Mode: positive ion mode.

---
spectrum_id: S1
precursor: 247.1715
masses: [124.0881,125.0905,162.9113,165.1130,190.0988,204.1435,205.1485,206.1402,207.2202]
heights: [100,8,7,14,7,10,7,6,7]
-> Best ion formula, uncertain: C16H23O2+. A better scan would help confirm this. Estimated probability 0.55. Observed at 469 s.

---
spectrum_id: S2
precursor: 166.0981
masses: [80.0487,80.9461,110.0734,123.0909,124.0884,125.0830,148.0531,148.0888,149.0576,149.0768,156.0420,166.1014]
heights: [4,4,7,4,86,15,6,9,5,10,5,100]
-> Formula candidates: C8H12N3O+ 0.74. The first would be C8H11N3O as [M+H]+. If C8H12N3O+: fragments: 123.0909 C7H11N2+, 80.0487 C5H6N+. Precursor loses C2H2O to 124.0884. Observed at 470 s.

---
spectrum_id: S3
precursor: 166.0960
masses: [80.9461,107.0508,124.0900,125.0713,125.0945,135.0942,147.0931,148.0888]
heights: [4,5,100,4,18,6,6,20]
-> Best ion formula, uncertain: C10H13O2+. The selected precursor is its M+1 isotope peak. Observed at 472 s.

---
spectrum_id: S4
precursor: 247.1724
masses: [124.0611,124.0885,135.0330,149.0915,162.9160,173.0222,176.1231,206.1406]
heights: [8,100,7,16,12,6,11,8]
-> The ion at 124.0885 would be the monomer if this is a proton-bound dimer. Formula candidates: C13H27O2S+ 0.11. Observed at 472 s.

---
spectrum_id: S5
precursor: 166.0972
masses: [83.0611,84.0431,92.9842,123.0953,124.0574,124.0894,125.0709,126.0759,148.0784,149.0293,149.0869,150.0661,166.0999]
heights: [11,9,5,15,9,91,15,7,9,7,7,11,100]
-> Formula candidates: C8H12N3O+ 0.43. Small ions: 83.0611 C4H7N2+. Observed at 479 s.

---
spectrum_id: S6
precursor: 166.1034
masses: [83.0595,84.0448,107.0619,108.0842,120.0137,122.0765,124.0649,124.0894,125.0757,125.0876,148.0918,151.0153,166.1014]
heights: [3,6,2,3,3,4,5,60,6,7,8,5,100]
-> Precursor loses H2O to 148.0918. Observed at 479 s.

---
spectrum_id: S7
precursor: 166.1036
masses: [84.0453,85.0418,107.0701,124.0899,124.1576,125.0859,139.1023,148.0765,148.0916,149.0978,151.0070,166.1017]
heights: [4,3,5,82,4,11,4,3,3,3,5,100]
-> No annotation. Observed at 482 s.

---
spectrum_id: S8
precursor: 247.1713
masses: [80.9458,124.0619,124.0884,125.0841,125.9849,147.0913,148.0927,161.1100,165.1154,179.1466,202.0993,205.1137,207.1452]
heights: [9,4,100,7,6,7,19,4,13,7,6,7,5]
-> Best ion formula, uncertain: C16H23O2+. A better scan would help confirm this. Estimated probability 0.82. Observed at 485 s.

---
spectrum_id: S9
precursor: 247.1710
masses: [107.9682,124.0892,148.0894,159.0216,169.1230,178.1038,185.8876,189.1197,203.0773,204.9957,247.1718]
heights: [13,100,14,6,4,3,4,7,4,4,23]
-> Best ion formula, uncertain: C16H23O2+. A better scan would help confirm this. Estimated probability 0.69. Observed at 489 s.

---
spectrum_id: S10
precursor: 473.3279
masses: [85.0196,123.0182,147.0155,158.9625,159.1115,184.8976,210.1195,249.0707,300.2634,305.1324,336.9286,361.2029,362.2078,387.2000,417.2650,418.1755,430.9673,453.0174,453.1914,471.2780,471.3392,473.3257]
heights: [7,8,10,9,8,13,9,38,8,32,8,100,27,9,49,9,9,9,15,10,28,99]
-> Best ion formula, uncertain: C29H45O5+. Observed at 494 s.

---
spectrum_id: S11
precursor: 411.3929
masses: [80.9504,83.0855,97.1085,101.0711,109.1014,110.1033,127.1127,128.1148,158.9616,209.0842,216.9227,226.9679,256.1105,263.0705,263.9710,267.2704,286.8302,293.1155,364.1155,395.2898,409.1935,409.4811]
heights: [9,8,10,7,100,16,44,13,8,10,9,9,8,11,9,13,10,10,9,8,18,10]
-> Formula candidates: C25H51N2O2+ 0.46. Small ions: 127.1127 C8H15O+, 109.1014 C8H13+, 101.0711 C4H9N2O+, 83.0855 C6H11+. Observed at 494 s.

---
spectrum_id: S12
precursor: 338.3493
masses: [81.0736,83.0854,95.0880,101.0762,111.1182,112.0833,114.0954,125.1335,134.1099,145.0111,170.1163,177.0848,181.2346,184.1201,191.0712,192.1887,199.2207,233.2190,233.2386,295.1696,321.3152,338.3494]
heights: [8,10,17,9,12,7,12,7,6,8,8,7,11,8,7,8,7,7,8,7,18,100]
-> Small ions: 125.1335 C9H17+, 83.0854 C6H11+. Observed at 495 s.

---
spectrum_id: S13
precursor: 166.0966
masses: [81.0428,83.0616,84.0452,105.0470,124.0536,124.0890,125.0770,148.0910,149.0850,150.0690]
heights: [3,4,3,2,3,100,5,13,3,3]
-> Formula candidates: C8H12N3O+ 0.15. Observed at 496 s.

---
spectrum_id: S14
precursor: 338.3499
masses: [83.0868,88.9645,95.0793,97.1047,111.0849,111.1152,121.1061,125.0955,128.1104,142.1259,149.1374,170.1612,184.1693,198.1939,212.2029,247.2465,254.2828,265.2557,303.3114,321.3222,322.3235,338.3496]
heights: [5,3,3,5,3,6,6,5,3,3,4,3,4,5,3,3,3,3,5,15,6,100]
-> Precursor loses NH3 to 321.3222, H2O + NH3 to 303.3114. Small ions: 83.0868 C6H11+. Observed at 497 s.

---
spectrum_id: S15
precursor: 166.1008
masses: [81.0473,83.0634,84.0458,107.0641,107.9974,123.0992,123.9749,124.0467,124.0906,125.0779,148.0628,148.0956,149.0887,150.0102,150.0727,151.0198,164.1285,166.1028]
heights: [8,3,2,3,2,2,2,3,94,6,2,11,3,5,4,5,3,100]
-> Precursor loses C2H2O to 124.0906. Observed at 507 s.

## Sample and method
Source: Homo sapiens
Mass spectrometer: impact
Preparation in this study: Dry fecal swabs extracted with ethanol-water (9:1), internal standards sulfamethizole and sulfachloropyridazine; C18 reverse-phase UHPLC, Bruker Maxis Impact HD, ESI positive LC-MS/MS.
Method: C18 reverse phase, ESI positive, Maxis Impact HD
Clinical group: healthy
Extract: ethanol-water (9:1)
Material: feces
Time: day 24
Data set: Malawi Legume Study
